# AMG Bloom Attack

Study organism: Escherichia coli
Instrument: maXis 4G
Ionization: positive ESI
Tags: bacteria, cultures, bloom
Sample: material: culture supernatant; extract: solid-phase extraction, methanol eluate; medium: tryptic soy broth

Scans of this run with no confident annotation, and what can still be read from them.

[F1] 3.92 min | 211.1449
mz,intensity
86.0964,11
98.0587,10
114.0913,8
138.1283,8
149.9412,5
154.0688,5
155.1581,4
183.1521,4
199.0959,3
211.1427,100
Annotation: Tentatively Cyclo(proline-leucine), CC(C)CC1NC(=O)C2CCCN2C1=O or a related isomer (C11H18N2O2, [M+H]+).

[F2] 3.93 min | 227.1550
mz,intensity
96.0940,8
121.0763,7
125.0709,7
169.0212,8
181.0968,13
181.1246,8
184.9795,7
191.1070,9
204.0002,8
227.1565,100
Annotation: Composition C15H19N2+; not identified further. This scan alone may not settle the call.

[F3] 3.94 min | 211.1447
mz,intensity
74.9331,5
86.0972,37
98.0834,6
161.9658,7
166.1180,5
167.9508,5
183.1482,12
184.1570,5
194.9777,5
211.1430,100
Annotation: Ion formula probably C11H19N2O2+. Likely class: Carboxylic acids and derivatives. (p = 0.79).
Structure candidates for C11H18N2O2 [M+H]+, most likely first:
  Cyclo(proline-leucine), CC(C)CC1NC(=O)C2CCCN2C1=O (16%)
  other (84%)

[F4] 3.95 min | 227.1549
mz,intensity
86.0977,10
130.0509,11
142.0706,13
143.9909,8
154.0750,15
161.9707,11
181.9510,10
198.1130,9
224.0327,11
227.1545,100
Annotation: Ion formula probably C15H19N2+. This scan alone may not settle the call.

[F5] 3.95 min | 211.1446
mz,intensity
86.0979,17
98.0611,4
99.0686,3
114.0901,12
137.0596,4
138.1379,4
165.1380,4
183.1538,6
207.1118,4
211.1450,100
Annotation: Neutral losses: CH2O2 to 165.1380. Ion formula probably C11H19N2O2+. (p = 0.87).
Structure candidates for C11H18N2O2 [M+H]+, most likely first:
  Cyclo(proline-leucine), CC(C)CC1NC(=O)C2CCCN2C1=O (11%)
  CCCCC1NC(=O)C2CCCN2C1=O (6%)
  other (83%)

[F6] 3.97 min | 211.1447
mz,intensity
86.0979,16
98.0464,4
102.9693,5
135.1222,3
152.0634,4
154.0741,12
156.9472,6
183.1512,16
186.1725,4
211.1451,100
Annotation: Neutral losses: CO to 183.1512. C11H19N2O2+; most likely C11H18N2O2 as [M+H]+. No structure assigned. Likely class: Carboxylic acids and derivatives. (p = 0.79).
Structure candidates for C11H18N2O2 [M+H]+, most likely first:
  Cyclo(proline-leucine), CC(C)CC1NC(=O)C2CCCN2C1=O (43%)
  other (57%)

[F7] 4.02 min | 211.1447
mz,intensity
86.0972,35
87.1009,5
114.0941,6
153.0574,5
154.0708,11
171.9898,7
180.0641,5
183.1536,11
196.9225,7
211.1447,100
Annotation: Tentatively Cyclo(proline-leucine), CC(C)CC1NC(=O)C2CCCN2C1=O or a related isomer (C11H18N2O2, [M+H]+).

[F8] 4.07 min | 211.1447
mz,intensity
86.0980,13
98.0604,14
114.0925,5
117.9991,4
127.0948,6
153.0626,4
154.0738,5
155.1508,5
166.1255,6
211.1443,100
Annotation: Tentatively Cyclo(proline-leucine), CC(C)CC1NC(=O)C2CCCN2C1=O or a related isomer (C11H18N2O2, [M+H]+).

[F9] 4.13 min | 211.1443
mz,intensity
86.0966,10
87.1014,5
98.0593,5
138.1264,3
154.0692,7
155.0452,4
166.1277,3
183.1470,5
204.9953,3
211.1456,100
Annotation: C11H19N2O2+; most likely C11H18N2O2 as [M+H]+. No structure assigned.

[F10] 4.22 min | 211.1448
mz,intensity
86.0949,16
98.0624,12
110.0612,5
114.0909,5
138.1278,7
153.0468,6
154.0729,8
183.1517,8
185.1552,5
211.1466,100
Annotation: Tentatively Cyclo(proline-leucine), CC(C)CC1NC(=O)C2CCCN2C1=O or a related isomer (C11H18N2O2, [M+H]+).

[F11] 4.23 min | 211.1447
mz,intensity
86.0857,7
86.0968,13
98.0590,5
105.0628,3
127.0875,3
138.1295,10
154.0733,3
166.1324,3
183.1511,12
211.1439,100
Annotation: Neutral losses: CO to 183.1511. Tentatively Cyclo(proline-leucine), CC(C)CC1NC(=O)C2CCCN2C1=O or a related isomer (C11H18N2O2, [M+H]+). Likely class: Carboxylic acids and derivatives. (p = 0.63).
Structure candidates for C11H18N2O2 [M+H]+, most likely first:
  Cyclo(proline-leucine), CC(C)CC1NC(=O)C2CCCN2C1=O (43%)
  CCCCC1NC(=O)C2CCCN2C1=O (6%)
  3-(2-methylpropyl)-1-prop-2-enylpiperazine-2,5-dione, C=CCN1CC(=O)NC(CC(C)C)C1=O (3%)
  other (48%)

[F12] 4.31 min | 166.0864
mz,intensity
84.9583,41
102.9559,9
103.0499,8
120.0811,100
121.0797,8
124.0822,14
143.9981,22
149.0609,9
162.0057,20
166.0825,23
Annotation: Neutral losses: CH2O2 to 120.0811. Likely Phenylalanine, NC(Cc1ccccc1)C(=O)O (C9H11NO2, [M+H]+). This scan alone may not settle the call. (p = 0.79).
Structure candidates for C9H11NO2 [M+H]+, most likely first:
  Phenylalanine, NC(Cc1ccccc1)C(=O)O (79%)
  other (21%)

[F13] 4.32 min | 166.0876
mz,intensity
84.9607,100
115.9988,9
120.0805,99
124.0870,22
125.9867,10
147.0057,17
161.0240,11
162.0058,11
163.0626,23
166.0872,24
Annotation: Ion formula probably C9H12NO2+. This scan alone may not settle the call.

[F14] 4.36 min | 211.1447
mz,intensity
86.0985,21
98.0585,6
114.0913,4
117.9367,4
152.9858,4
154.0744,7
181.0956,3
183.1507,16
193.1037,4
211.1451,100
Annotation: Neutral losses: CO to 183.1507. C11H19N2O2+; most likely C11H18N2O2 as [M+H]+. No structure assigned.

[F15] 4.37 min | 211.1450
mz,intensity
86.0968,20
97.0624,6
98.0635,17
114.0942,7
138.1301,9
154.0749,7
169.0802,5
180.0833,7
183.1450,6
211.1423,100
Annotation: Tentatively Cyclo(proline-leucine), CC(C)CC1NC(=O)C2CCCN2C1=O or a related isomer (C11H18N2O2, [M+H]+).

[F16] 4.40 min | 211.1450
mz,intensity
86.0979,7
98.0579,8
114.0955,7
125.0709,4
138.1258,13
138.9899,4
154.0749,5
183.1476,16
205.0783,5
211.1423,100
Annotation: Tentatively Cyclo(proline-leucine), CC(C)CC1NC(=O)C2CCCN2C1=O or a related isomer (C11H18N2O2, [M+H]+).

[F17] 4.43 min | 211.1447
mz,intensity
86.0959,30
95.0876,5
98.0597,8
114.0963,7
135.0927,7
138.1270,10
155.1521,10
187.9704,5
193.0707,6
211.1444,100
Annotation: Tentatively Cyclo(proline-leucine), CC(C)CC1NC(=O)C2CCCN2C1=O or a related isomer (C11H18N2O2, [M+H]+). Likely class: Carboxylic acids and derivatives. (p = 0.63).
Structure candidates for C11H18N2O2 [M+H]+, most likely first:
  Cyclo(proline-leucine), CC(C)CC1NC(=O)C2CCCN2C1=O (43%)
  CCCCC1NC(=O)C2CCCN2C1=O (7%)
  other (50%)

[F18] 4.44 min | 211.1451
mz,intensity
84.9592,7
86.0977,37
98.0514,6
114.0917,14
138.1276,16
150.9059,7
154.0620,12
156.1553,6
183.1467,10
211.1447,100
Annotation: Ion formula probably C11H19N2O2+.

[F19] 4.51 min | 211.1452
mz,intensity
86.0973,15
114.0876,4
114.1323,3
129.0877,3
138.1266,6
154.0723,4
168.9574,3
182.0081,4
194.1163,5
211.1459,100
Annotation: Ion formula probably C11H19N2O2+. (p = 0.81).
Structure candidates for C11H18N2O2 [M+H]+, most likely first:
  CCCCC1NC(=O)C2CCCN2C1=O (17%)
  Cyclo(proline-leucine), CC(C)CC1NC(=O)C2CCCN2C1=O (10%)
  other (73%)

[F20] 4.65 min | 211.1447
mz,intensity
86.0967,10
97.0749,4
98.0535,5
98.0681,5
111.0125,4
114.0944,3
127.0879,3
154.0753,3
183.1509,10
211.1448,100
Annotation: Neutral losses: CO to 183.1509. Ion formula probably C11H19N2O2+. Likely class: Carboxylic acids and derivatives. (p = 0.79).
Structure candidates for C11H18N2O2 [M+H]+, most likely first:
  Cyclo(proline-leucine), CC(C)CC1NC(=O)C2CCCN2C1=O (22%)
  CCCCC1NC(=O)C2CCCN2C1=O (3%)
  other (75%)

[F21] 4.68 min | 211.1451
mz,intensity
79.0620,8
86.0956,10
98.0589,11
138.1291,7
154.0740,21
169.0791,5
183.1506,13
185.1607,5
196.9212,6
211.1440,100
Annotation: Neutral losses: CO to 183.1506. C11H19N2O2+; most likely C11H18N2O2 as [M+H]+. No structure assigned. Likely class: Carboxylic acids and derivatives. (p = 0.87).
Structure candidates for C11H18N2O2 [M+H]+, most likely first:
  Cyclo(proline-leucine), CC(C)CC1NC(=O)C2CCCN2C1=O (43%)
  CCCCC1NC(=O)C2CCCN2C1=O (3%)
  other (54%)

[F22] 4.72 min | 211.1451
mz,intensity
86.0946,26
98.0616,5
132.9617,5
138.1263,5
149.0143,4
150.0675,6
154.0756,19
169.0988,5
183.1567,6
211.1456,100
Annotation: Neutral losses: C3H6 to 169.0988. Composition C11H19N2O2+; not identified further. This scan alone may not settle the call.

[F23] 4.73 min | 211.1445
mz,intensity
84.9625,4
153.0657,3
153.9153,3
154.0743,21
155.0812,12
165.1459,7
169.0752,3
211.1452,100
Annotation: Neutral losses: C4H8 to 155.0812. C11H19N2O2+; most likely C11H18N2O2 as [M+H]+. No structure assigned. (p = 0.79).
Structure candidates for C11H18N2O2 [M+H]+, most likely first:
  2,4-diethoxy-5,6-dimethylpyridin-3-amine, CCOc1nc(C)c(C)c(OCC)c1N (11%)
  other (89%)

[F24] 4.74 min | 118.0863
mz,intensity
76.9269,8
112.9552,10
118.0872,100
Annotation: Ion formula probably C5H12NO2+.

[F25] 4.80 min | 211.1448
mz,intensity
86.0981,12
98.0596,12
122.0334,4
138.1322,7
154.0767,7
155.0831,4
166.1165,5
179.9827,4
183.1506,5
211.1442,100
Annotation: Neutral losses: CO to 183.1506, C4H8 to 155.0831. Tentatively Cyclo(proline-leucine), CC(C)CC1NC(=O)C2CCCN2C1=O or a related isomer (C11H18N2O2, [M+H]+).

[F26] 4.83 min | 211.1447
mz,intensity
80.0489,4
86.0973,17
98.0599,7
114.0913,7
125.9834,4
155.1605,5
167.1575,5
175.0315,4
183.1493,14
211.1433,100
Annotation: Neutral losses: CO to 183.1493. Tentatively Cyclo(proline-leucine), CC(C)CC1NC(=O)C2CCCN2C1=O or a related isomer (C11H18N2O2, [M+H]+). Likely class: Carboxylic acids and derivatives. (p = 0.63).
Structure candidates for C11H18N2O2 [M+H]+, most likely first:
  Cyclo(proline-leucine), CC(C)CC1NC(=O)C2CCCN2C1=O (43%)
  CCCCC1NC(=O)C2CCCN2C1=O (9%)
  other (48%)

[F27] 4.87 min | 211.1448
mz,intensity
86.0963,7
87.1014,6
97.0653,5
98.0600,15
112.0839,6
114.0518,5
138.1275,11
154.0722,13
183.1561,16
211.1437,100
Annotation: Composition C11H19N2O2+; not identified further. Likely class: Carboxylic acids and derivatives. This scan alone may not settle the call. (p = 0.95)

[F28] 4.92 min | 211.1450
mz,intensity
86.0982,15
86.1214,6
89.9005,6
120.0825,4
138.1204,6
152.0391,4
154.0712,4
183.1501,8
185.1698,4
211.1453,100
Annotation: Neutral losses: CO to 183.1501, C3H9NO2 to 120.0825. Composition C11H19N2O2+; not identified further. This scan alone may not settle the call.

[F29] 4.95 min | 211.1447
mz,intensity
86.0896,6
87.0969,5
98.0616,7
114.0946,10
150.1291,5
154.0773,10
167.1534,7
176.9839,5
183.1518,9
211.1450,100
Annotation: Neutral losses: CO2 to 167.1534. Ion formula probably C11H19N2O2+.

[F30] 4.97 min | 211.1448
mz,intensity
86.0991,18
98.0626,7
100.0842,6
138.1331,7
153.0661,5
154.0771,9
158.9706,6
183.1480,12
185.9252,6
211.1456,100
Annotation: C11H19N2O2+; most likely C11H18N2O2 as [M+H]+. No structure assigned.
